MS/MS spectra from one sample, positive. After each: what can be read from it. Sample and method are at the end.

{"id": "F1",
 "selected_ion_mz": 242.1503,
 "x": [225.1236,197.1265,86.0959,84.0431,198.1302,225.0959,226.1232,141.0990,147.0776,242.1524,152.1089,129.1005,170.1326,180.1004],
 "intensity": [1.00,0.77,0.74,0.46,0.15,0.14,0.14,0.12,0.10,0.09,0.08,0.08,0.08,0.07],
 "ion": ["C11H17N2O3+ (NH3 lost)","C10H17N2O2+ (CH3NO lost)","C5H12N+ (C6H8N2O3 lost)","C4H6NO+ (C7H14N2O2 lost)","","","","","C8H9N3+•","","","","","C10H14NO2+ (CH6N2O lost)"]}
Result: [M+H]+ of C11H19N3O3; a weak lead is CC(C)CC1NC(=O)C(CCC(N)=O)NC1=O or something close to it. Likely class: Carboxylic acids and derivatives. (p = 0.66). Elutes at 1.1 min.
Ranked candidates for C11H19N3O3 [M+H]+: CC(C)CC1NC(=O)C(CCC(N)=O)NC1=O 0.66 | 3-(5-butan-2-yl-3,6-dioxopiperazin-2-yl)propanamide, CCC(C)C1NC(=O)C(CCC(N)=O)NC1=O (in silico) 0.03 | something else 0.31

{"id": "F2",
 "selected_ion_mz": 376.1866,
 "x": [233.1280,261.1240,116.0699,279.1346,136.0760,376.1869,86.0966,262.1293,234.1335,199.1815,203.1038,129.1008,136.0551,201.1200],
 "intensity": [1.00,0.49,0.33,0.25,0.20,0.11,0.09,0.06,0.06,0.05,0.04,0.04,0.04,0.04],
 "ion": ["C13H17N2O2+ (C6H9NO3 lost)","C14H17N2O3+ (C5H9NO2 lost)","C5H10NO2+","C14H19N2O4+ (C5H7NO lost)","C8H10NO+","precursor","C5H12N+","","","","","C6H13N2O+","",""]}
Result: [M+H]+ of C19H25N3O5; probably Pro-Tyr-Pro, O=C(NC(Cc1ccc(O)cc1)C(=O)N1CCCC1C(=O)O)C1CCCN1 or a near isomer. (p = 0.72). Elutes at 1.2 min.
Ranked candidates for C19H25N3O5 [M+H]+: Pro-Tyr-Pro, O=C(NC(Cc1ccc(O)cc1)C(=O)N1CCCC1C(=O)O)C1CCCN1 0.72 | something else 0.28

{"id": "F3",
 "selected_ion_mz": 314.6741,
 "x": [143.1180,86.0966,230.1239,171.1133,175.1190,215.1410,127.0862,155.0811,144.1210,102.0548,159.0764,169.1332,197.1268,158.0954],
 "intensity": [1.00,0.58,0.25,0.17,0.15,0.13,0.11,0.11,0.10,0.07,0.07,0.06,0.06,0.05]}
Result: By mass alone: 102.0548 C4H8NO2+, 86.0966 C5H12N+. Elutes at 1.2 min.

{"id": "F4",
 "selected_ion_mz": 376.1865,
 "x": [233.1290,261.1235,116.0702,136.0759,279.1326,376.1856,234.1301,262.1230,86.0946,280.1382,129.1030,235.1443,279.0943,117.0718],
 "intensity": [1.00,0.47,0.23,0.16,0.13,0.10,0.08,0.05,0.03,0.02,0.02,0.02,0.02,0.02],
 "ion": ["C13H17N2O2+ (C6H9NO3 lost)","C14H17N2O3+ (C5H9NO2 lost)","C5H10NO2+","C8H10NO+","C14H19N2O4+ (C5H7NO lost)","precursor","","C18H16NO+ (CH10N2O4 lost)","","","","","",""]}
Result: [M+H]+ of C19H25N3O5; probably Pro-Tyr-Pro, O=C(NC(Cc1ccc(O)cc1)C(=O)N1CCCC1C(=O)O)C1CCCN1 or a near isomer. (p = 0.74). Elutes at 1.2 min.
Ranked candidates for C19H25N3O5 [M+H]+: Pro-Tyr-Pro, O=C(NC(Cc1ccc(O)cc1)C(=O)N1CCCC1C(=O)O)C1CCCN1 0.74 | something else 0.26

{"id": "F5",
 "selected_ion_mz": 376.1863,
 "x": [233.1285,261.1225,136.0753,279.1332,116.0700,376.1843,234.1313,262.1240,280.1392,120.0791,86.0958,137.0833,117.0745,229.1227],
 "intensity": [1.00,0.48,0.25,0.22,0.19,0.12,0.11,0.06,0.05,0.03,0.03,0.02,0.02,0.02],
 "ion": ["C13H17N2O2+ (C6H9NO3 lost)","C14H17N2O3+ (C5H9NO2 lost)","C8H10NO+","C14H19N2O4+ (C5H7NO lost)","C5H10NO2+","precursor","","","","","","","",""]}
Result: [M+H]+ of C19H25N3O5; probably Pro-Tyr-Pro, O=C(NC(Cc1ccc(O)cc1)C(=O)N1CCCC1C(=O)O)C1CCCN1 or a near isomer. (p = 0.74). Elutes at 1.2 min.
Ranked candidates for C19H25N3O5 [M+H]+: Pro-Tyr-Pro, O=C(NC(Cc1ccc(O)cc1)C(=O)N1CCCC1C(=O)O)C1CCCN1 0.74 | something else 0.26

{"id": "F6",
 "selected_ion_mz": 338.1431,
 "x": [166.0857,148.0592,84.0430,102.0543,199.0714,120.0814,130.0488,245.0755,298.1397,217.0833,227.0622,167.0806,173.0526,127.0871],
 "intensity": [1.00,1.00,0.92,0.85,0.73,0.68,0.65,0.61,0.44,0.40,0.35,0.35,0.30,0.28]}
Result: By mass alone: 127.0871 C6H11N2O+, 120.0814 C8H10N+, 102.0543 C4H8NO2+. Elutes at 1.2 min.

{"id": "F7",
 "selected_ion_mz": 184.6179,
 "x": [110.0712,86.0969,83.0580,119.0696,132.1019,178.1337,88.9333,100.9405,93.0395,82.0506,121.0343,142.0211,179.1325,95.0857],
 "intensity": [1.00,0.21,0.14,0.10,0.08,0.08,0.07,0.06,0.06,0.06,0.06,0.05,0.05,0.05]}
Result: No confident match or formula. Elutes at 1.2 min.

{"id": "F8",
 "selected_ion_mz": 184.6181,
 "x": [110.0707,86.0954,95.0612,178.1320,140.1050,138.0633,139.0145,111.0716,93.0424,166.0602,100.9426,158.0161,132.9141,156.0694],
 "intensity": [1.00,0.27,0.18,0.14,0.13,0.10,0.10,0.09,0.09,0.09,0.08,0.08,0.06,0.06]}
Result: Unknown. Elutes at 1.2 min.

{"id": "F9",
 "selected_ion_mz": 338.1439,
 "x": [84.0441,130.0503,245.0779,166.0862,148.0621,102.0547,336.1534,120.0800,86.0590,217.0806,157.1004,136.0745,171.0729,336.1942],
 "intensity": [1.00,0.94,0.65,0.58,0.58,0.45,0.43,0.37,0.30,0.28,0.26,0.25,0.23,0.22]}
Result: By mass alone: 157.1004 C12H13+, 120.0800 C8H10N+, 102.0547 C4H8NO2+, 86.0590 C4H8NO+, 84.0441 C4H6NO+. Elutes at 1.2 min.

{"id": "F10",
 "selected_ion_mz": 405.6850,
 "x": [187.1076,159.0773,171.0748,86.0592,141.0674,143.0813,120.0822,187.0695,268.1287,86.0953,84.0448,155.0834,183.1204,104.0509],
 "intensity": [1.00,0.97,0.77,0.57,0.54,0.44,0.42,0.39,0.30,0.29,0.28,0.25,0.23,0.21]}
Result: By mass alone: 86.0953 C5H12N+, 86.0592 C4H8NO+, 84.0448 C4H6NO+. Elutes at 1.2 min.

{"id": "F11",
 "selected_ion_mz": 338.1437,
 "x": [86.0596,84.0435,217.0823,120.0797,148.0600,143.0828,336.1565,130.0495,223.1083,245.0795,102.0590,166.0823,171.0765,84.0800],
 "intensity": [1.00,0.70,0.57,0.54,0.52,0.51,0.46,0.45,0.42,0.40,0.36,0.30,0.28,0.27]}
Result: By mass alone: 130.0495 C5H8NO3+, 86.0596 C4H8NO+, 84.0800 C5H10N+. Elutes at 1.2 min.

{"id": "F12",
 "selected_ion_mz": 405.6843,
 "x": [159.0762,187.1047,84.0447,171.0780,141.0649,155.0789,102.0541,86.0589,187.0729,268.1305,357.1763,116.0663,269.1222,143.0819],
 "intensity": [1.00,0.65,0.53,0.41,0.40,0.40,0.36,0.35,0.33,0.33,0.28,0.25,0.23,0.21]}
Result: By mass alone: 102.0541 C4H8NO2+, 86.0589 C4H8NO+, 84.0447 C4H6NO+. Elutes at 1.2 min.

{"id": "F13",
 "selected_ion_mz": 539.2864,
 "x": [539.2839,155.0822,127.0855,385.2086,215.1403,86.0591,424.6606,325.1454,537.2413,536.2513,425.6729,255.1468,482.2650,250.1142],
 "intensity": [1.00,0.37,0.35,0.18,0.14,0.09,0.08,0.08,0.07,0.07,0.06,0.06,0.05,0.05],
 "ion": ["precursor","C7H11N2O2+","C6H11N2O+","","C13H17N3+•","C4H8NO+","","C9H21N6O7+","","","","","","C7H16N5O5+"]}
Result: C24H39N6O8+; most likely C24H38N6O8 as [M+H]+. No structure assigned. Likely class: Polypeptides. This scan alone may not settle the call. (p = 0.89). Elutes at 1.2 min.
Ranked candidates for C24H38N6O8 [M+H]+: CC(C)C(NC(=O)C1CCCN1C(=O)CNC(=O)C1CC(O)CN1C(=O)C1CCCN1C(=O)CN)C(=O)O (in silico) 0.16 | something else 0.84

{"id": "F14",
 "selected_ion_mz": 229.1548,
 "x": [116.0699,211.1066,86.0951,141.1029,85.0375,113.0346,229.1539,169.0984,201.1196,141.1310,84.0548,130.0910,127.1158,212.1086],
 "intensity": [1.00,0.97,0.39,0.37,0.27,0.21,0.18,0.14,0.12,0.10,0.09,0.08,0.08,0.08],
 "ion": ["C5H10NO2+ (C6H11NO lost)","","C5H12N+ (C6H9NO3 lost)","C7H13N2O+ (C4H8O2 lost)","","C4H5N2O2+ (C7H16O lost)","precursor","","","","","","",""]}
Result: [M+H]+ of C11H20N2O3; a weak lead is H-Ile-Pro-OH, CCC(C)C(N)C(=O)N1CCCC1C(=O)O or something close to it. Likely class: Carboxylic acids and derivatives. This scan alone may not settle the call. (p = 0.54). Elutes at 1.3 min.
Ranked candidates for C11H20N2O3 [M+H]+: H-Ile-Pro-OH, CCC(C)C(N)C(=O)N1CCCC1C(=O)O 0.17 | Leucylproline, CC(C)CC(N)C(=O)N1CCCC1C(=O)O 0.05 | something else 0.78

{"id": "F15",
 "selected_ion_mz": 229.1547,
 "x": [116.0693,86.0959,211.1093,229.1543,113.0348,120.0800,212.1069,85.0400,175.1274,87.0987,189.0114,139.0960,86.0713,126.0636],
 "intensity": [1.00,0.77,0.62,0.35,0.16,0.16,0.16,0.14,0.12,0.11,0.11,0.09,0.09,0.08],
 "ion": ["C5H10NO2+ (C6H11NO lost)","C5H12N+ (C6H9NO3 lost)","","precursor","C4H5N2O2+ (C7H16O lost)","C8H10N+ (C3H11NO3 lost)","","C3H5N2O+ (C8H16O2 lost)","","","","","",""]}
Result: [M+H]+ of C11H20N2O3; a weak lead is H-Ile-Pro-OH, CCC(C)C(N)C(=O)N1CCCC1C(=O)O or something close to it. Likely class: Carboxylic acids and derivatives. (p = 0.58). Elutes at 1.3 min.
Ranked candidates for C11H20N2O3 [M+H]+: H-Ile-Pro-OH, CCC(C)C(N)C(=O)N1CCCC1C(=O)O 0.21 | Leucylproline, CC(C)CC(N)C(=O)N1CCCC1C(=O)O 0.06 | something else 0.73

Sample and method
Source given for the study: Homo sapiens
Mass spectrometer: maXis
Method: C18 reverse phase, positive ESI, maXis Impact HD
Medium: brain heart infusion broth
Material: culture supernatant
Setting: aerobic
Extract: SPE, 100% methanol elution
Study: HMP cultures full set
Keywords: bacteria, cultures, gut
MassIVE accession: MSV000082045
